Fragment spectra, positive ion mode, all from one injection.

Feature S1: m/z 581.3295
530.3027 → 2
529.7994 → 5
529.2986 → 11 "C24H49O10S+ loss of C2H5Na"
477.2646 → 3
276.1530 → 2
254.1439 → 3
232.1292 → 3
225.1275 → 5
210.1153 → 3
188.1025 → 2
177.1118 → 2
147.0799 → 3
133.0861 → 6 "C6H13O3+"
131.0858 → 3
121.0648 → 3
106.0731 → 10
105.0696 → 100 "C8H9+"
103.0535 → 2
89.0597 → 11 "C4H9O2+"
Result: Ion formula probably C26H54NaO10S+. This spectrum alone may not be enough to confirm it. Retention 12.2 min.
Ranked candidates for C26H54O10S [M+Na]+: CCCCCCCCCCCCCCOCCOCCOCCOCCOCCOCCOS(=O)(=O)O, p=0.35; other, p=0.65

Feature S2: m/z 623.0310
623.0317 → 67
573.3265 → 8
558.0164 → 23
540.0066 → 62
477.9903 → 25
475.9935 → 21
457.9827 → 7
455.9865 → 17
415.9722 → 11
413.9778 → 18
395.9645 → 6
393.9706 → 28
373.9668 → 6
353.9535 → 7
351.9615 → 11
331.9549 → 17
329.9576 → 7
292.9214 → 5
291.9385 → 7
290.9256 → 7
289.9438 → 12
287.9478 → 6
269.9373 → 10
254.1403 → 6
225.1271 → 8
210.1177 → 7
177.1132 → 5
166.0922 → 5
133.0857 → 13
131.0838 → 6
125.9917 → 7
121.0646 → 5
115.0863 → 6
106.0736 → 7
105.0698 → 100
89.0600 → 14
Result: By mass alone: 115.0863 C5H11N2O+, 105.0698 C8H9+, 89.0600 C4H9O2+. Retention 12.1 min.

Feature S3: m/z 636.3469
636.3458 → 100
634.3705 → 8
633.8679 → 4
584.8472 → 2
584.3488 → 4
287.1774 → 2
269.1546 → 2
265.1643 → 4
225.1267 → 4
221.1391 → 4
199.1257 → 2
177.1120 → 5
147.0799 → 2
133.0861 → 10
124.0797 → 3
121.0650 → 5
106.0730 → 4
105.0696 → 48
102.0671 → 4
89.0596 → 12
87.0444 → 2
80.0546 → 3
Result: By mass alone: 105.0696 C8H9+, 89.0596 C4H9O2+. Commonly read as 89.0596 (polyethylene glycol unit), though other structures fit. Retention 12.2 min.

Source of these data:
Sample origin: Burkholderia cenocepacia
Instrument: impact II
Run details: extract: ethyl acetate; genotype: wild type; strain: J2315; method: positive mode, impact II; medium: M9 minimal medium
Dataset: 04142022 B.cenocepacia pigment specific metabolism
